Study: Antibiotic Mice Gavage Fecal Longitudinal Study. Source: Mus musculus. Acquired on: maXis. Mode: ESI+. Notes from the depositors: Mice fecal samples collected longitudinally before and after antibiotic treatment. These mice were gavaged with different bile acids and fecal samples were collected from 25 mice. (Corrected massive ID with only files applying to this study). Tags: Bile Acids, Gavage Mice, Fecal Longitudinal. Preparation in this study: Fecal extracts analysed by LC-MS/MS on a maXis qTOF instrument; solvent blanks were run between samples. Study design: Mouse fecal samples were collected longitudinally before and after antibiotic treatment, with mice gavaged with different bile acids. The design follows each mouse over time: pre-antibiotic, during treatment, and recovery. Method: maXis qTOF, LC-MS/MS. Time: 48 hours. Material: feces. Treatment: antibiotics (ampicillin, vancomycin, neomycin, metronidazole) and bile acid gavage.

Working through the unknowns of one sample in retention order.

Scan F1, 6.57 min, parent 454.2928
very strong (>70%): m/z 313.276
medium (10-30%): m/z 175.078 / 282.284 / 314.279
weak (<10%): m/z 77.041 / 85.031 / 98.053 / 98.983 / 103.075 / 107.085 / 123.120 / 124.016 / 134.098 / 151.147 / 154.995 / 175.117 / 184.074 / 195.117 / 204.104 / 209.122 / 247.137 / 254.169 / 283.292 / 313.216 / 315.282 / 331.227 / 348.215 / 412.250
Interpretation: Ion formula C21H45NO7P+; adduct and structure open.

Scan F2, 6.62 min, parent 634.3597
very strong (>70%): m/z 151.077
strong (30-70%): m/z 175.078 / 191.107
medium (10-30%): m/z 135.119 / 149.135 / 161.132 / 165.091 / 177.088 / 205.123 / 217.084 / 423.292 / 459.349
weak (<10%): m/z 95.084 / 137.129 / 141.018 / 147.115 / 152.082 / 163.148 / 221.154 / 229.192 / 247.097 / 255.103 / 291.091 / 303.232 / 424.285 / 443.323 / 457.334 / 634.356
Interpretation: Best ion formula, uncertain: C34H52NO10+. This scan alone may not settle the call.

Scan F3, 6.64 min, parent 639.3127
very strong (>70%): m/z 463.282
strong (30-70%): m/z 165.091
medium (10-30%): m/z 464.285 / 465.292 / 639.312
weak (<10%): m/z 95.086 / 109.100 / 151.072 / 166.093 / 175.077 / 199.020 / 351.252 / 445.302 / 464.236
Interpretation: Best ion formula, uncertain: C34H48NaO10+.
Fragment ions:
  639.312 C34H48NaO10+ (precursor)
  351.252 C21H35O4+
  165.091 C10H13O2+
  151.072 C7H12NaO2+
  95.086 C7H11+

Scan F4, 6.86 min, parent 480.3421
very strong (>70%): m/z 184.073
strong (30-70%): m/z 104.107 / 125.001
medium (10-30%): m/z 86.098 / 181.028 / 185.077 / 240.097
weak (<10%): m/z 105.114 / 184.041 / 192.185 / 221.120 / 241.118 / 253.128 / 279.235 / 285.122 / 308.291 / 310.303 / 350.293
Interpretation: Best ion formula, uncertain: C24H51NO6P+. This scan alone may not settle the call.
Fragment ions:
  241.118 C9H22O5P+
  184.073 C5H15NO4P+
  104.107 C5H14NO+

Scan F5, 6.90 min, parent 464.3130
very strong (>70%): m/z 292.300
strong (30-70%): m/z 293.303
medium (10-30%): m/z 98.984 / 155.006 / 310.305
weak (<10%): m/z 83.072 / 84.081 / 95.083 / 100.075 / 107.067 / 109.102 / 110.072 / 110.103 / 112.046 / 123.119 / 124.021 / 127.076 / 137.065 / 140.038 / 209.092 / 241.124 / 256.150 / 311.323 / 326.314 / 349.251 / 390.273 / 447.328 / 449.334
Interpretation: Tentatively the lipid LPE O-18:2 (C23H46NO6P, [M+H]+). This scan alone may not settle the call.
Fragment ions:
  349.251 C18H38O4P+
  292.300 C20H38N+
  127.076 C7H11O2+
  109.102 C8H13+
  100.075 C5H10NO+
  98.984 H4O4P+
  84.081 C5H10N+

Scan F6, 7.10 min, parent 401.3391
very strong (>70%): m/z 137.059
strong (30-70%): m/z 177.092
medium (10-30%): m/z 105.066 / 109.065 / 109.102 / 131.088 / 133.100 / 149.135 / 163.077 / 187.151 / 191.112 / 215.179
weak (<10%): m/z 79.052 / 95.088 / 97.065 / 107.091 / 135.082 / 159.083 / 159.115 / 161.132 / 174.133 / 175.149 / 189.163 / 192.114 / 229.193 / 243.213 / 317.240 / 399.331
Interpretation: Best ion formula, uncertain: C27H45O2+. This scan alone may not settle the call.
Fragment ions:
  215.179 C16H23+
  189.163 C14H21+
  177.092 C11H13O2+
  161.132 C12H17+
  137.059 C8H9O2+
  133.100 C10H13+
  109.065 C7H9O+
  97.065 C6H9O+
Possible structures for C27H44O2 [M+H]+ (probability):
  2,8-dimethyl-2-(4,8,12-trimethyltridecyl)chromen-6-ol, Cc1cc(O)cc2c1OC(C)(CCCC(C)CCCC(C)CCCC(C)C)C=C2 0.11
  CC(=CCCC1(C)CCc2cc(O)cc(C)c2O1)CCCC(C)CCCC(C)C 0.04
  CC(=CCCC(C)CCCC1(C)CCc2cc(O)cc(C)c2O1)CCCC(C)C 0.03
  CC(C)=CCCC(C)CCCC(C)CCCC1(C)CCc2cc(O)cc(C)c2O1 0.03
  other 0.79

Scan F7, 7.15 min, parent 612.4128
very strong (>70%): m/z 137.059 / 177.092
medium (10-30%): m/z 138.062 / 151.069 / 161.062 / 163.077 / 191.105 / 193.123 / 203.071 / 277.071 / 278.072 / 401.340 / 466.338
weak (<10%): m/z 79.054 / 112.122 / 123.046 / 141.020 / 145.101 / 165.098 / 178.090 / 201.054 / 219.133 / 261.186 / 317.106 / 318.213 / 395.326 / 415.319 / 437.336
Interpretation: Best ion formula, uncertain: C33H58NO9+. This scan alone may not settle the call.

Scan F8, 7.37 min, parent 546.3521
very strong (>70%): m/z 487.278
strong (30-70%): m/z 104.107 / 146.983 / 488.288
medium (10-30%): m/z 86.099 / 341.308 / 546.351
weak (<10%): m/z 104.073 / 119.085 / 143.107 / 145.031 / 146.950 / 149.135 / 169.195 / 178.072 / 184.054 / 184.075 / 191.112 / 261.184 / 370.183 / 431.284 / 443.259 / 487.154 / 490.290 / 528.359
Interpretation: Tentatively the lipid LPC 18:0 (C26H54NO7P, [M+Na]+).
Fragment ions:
  546.351 C26H54NNaO7P+ (precursor)
  487.278 C23H45NaO7P+ (C3H9N lost)
  341.308 C24H39N+•
  261.184 C17H25O2+
  184.075 C12H10NO+
  169.195 C12H25+
  146.983 C4H4O4P+
  143.107 C8H15O2+
  119.085 C9H11+
  104.107 C5H14NO+

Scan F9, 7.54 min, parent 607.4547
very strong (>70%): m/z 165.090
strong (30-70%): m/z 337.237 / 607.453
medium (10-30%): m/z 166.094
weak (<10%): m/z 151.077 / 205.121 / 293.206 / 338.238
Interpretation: Best ion formula, uncertain: C34H64NaO7+.
Fragment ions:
  607.453 C34H64NaO7+ (precursor)
  337.237 C20H33O4+
  165.090 C10H13O2+

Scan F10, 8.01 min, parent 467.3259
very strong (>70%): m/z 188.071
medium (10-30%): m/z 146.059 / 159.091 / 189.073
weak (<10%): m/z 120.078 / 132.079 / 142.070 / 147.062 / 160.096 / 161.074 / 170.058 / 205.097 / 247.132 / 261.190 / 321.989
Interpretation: Ion formula C29H43N2O3+; adduct and structure open. This scan alone may not settle the call.

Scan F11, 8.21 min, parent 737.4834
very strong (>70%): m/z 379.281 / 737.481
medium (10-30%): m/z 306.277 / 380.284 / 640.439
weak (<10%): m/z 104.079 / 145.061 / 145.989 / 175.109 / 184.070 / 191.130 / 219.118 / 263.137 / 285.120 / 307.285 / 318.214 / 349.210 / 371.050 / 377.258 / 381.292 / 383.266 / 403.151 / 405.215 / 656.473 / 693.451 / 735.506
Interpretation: C40H66N4NaO7+; most likely C40H66N4O7 as [M+Na]+. No structure assigned. Likely class: Polypeptides. This ion alone may not settle the call.
Fragment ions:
  737.481 C40H66N4NaO7+ (precursor)
  640.439 C36H61N2NaO6+•
  377.258 C25H33N2O+
  318.214 C16H29N3NaO2+
  307.285 C18H35N4+
  263.137 C12H20N2NaO3+
  175.109 C10H16NaO+
  145.061 C5H9N2O3+

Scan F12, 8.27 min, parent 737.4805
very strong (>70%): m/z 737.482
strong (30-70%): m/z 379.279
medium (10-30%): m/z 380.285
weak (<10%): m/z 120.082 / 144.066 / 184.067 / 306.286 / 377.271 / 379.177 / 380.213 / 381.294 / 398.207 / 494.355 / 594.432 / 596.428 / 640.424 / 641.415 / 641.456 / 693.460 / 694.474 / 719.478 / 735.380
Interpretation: C40H66N4NaO7+; most likely C40H66N4O7 as [M+Na]+. No structure assigned. Likely class: Polypeptides. This ion alone may not settle the call.
Fragment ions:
  737.482 C40H66N4NaO7+ (precursor)
  694.474 C39H65N3NaO6+ (HNCO lost)
  379.279 C18H39N2O6+
  306.286 C17H37N3Na+

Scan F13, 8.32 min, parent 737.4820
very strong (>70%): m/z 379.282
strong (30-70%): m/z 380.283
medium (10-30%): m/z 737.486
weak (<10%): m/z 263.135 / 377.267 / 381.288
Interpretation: C40H66N4NaO7+; most likely C40H66N4O7 as [M+Na]+. No structure assigned. Likely class: Polypeptides. This ion alone may not settle the call.

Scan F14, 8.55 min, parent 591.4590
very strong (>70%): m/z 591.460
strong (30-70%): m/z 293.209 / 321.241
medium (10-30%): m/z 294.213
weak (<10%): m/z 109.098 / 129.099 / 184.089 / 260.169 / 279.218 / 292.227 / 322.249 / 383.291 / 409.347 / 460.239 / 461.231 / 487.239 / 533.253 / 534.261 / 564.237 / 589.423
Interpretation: Best ion formula, uncertain: C34H64NaO6+. This scan alone may not settle the call.
Fragment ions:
  591.460 C34H64NaO6+ (precursor)
  321.241 C20H33O3+

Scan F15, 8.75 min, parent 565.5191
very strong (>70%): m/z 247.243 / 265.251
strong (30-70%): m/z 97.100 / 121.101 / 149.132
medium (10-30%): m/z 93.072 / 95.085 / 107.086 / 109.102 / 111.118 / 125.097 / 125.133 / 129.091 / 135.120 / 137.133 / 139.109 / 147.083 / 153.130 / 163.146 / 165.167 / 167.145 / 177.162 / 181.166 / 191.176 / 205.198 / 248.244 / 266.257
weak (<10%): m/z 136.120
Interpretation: Best ion formula, uncertain: C36H69O4+. The call may need more than this one scan.
Fragment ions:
  265.251 C18H33O+
  247.243 C18H31+
  149.132 C11H17+
  137.133 C10H17+
  129.091 C7H13O2+
  125.133 C9H17+
  125.097 C8H13O+
  121.101 C9H13+
  107.086 C8H11+
  97.100 C7H13+
  95.085 C7H11+

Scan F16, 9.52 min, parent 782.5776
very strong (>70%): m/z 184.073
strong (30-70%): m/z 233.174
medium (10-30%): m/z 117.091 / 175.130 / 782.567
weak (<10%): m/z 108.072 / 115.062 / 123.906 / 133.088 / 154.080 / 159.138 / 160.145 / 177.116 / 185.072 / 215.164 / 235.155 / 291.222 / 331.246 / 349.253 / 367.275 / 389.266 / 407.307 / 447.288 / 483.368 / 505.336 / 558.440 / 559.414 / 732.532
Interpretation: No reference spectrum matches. Formula: undetermined. Small ions: 160.145 C7H18N3O+, 159.138 C9H19O2+, 117.091 C6H13O2+.

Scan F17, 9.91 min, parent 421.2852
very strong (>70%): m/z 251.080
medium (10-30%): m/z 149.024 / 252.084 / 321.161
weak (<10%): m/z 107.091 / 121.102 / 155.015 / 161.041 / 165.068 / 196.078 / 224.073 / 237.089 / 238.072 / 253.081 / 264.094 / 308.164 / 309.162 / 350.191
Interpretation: [M+H]+ of C27H36N2O2; a weak lead is 1-(2-ethylhexylamino)-4-(pentylamino)anthracene-9,10-dione, CCCCCNc1ccc(NCC(CC)CCCC)c2c1C(=O)c1ccccc1C2=O or something close to it. Likely class: Anthracenes. This scan alone may not settle the call.
Fragment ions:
  308.164 C20H22NO2+
  251.080 C15H11N2O2+
  121.102 C9H13+
Possible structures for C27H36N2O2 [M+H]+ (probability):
  1-(2-ethylhexylamino)-4-(pentylamino)anthracene-9,10-dione, CCCCCNc1ccc(NCC(CC)CCCC)c2c1C(=O)c1ccccc1C2=O 0.08
  CCCCC(CC)CNc1ccc(NCCC(C)C)c2c1C(=O)c1ccccc1C2=O 0.04
  CCCCCCCCNc1ccc(NCCCCC)c2c1C(=O)c1ccccc1C2=O (in silico) 0.04
  other 0.84

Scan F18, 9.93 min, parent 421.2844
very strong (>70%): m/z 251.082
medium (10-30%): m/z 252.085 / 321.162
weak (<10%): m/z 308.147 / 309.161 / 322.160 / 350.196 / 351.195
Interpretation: Best ion formula, uncertain: C27H37N2O2+. This scan alone may not settle the call.

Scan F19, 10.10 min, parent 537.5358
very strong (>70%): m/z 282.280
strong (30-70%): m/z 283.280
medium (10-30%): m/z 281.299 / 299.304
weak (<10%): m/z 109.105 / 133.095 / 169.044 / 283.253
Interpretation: C34H69N2O2+; most likely C34H68N2O2 as [M+H]+. No structure assigned. This scan alone may not settle the call.
Fragment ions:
  299.304 C18H39N2O+
  282.280 C18H36NO+
Possible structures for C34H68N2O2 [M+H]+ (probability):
  N-[2-(hexadecanoylamino)ethyl]hexadecanamide, CCCCCCCCCCCCCCCC(=O)NCCNC(=O)CCCCCCCCCCCCCCC 0.45
  other 0.55
